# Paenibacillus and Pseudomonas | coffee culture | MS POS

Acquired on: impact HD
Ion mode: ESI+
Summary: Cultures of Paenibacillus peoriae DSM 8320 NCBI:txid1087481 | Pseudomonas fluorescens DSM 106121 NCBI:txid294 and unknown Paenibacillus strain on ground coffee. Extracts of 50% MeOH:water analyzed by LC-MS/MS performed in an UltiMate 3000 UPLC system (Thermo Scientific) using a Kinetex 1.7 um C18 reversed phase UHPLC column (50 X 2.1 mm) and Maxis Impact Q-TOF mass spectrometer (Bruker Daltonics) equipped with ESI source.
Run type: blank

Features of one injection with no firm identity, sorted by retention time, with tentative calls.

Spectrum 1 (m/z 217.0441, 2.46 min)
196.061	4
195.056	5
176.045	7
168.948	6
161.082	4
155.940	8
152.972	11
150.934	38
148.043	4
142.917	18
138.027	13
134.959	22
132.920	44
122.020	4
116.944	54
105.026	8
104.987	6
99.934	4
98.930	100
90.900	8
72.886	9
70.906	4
Reads as inorganic or metal-containing ion. Confidence 0.80.

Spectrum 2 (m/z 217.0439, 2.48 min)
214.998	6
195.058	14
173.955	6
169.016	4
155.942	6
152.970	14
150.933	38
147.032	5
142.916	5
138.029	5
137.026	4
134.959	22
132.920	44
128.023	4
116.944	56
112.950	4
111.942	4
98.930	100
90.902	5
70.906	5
Reads as inorganic or metal-containing ion. Confidence 0.80.

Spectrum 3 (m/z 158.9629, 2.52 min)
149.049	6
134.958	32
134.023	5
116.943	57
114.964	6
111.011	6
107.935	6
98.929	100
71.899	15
Reads as inorganic or metal-containing ion. Confidence 0.80.

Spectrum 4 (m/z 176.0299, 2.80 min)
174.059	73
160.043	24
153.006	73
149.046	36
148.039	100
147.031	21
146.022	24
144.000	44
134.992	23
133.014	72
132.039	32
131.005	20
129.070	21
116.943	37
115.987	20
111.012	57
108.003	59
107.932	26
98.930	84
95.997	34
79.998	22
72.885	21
Neutral losses: CO2 to 132.039.

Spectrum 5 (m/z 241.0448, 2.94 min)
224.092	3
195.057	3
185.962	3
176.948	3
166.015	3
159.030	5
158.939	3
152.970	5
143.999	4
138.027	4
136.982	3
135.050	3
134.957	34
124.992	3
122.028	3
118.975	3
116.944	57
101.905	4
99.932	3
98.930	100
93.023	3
Reads as inorganic or metal-containing ion. Confidence 0.80.

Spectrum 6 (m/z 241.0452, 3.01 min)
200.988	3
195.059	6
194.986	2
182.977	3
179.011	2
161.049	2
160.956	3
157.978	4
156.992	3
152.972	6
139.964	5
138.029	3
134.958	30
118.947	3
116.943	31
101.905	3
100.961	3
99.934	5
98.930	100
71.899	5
Reads as inorganic or metal-containing ion. Confidence 0.80.

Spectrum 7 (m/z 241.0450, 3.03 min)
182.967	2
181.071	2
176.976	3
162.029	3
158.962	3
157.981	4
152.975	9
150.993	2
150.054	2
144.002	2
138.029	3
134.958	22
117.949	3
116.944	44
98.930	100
Reads as inorganic or metal-containing ion. Confidence 0.80.

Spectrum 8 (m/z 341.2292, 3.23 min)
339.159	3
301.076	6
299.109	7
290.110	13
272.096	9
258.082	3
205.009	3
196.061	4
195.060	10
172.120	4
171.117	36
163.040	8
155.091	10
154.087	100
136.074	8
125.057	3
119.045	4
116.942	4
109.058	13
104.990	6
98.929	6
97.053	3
No confident match or formula.

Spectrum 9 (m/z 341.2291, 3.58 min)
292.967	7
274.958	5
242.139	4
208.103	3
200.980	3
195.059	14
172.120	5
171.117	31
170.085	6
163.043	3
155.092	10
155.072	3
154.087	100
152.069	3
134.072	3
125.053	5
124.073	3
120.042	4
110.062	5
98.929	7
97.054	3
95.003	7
Not annotated.

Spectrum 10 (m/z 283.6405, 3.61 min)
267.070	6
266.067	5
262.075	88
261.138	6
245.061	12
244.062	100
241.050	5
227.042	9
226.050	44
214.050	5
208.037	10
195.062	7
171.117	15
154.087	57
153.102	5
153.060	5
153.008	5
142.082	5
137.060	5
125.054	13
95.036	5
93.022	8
Unknown.

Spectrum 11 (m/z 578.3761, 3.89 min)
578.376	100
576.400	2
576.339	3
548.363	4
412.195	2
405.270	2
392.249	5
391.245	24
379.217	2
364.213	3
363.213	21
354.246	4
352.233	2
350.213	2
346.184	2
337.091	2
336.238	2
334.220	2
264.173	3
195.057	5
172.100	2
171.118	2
Neutral losses: CH2O to 548.363.

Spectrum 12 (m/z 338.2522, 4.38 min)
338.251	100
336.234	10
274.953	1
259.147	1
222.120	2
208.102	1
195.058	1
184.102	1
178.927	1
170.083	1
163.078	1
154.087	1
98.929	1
Ion formula probably C20H36NOS+.

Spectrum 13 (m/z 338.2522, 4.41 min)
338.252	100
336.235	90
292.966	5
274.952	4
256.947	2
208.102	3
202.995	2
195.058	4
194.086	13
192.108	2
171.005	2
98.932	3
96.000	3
Ion formula probably C20H36NOS+. A better scan would help confirm this.

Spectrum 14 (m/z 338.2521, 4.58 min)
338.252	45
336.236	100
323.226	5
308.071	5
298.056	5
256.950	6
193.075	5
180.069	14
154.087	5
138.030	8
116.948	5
Ion formula probably C20H36NOS+.

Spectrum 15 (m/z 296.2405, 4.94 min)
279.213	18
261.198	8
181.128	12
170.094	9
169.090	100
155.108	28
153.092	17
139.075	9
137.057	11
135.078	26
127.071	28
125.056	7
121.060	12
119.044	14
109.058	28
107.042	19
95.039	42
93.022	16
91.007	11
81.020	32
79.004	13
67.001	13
Neutral losses: NH3 to 279.213.

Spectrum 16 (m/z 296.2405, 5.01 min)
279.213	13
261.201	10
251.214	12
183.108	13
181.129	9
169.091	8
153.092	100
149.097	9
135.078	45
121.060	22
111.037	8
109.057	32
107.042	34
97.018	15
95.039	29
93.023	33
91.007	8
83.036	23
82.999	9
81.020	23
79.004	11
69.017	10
Neutral losses: NH3 to 279.213, H2O + NH3 to 261.201.

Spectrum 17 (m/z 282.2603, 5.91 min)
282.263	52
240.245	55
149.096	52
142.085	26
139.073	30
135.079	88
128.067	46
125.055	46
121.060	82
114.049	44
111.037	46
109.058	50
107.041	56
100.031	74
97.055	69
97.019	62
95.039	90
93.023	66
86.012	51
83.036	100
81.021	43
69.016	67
Unassigned.

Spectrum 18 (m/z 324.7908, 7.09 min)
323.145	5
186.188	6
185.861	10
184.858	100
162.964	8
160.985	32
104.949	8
Reads as inorganic or metal-containing ion. Confidence 0.80.

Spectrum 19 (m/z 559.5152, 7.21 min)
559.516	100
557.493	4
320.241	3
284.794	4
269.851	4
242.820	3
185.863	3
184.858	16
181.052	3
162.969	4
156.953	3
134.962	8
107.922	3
Reads as inorganic or metal-containing ion. A better scan would help confirm this. Confidence 0.74.

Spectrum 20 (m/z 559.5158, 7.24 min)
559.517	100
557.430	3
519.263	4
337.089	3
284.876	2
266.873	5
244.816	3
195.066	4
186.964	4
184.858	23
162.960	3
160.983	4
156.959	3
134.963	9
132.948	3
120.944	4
Reads as inorganic or metal-containing ion. A better scan would help confirm this. Confidence 0.77.

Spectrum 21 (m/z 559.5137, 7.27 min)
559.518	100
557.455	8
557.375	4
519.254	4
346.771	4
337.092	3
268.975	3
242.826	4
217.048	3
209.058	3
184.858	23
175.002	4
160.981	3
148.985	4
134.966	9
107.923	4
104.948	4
Reads as inorganic or metal-containing ion. A better scan would help confirm this. Confidence 0.66.

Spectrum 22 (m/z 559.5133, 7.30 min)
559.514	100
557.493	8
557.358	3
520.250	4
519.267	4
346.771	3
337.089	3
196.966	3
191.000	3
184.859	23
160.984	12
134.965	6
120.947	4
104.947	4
Reads as inorganic or metal-containing ion. A better scan would help confirm this. Confidence 0.63.
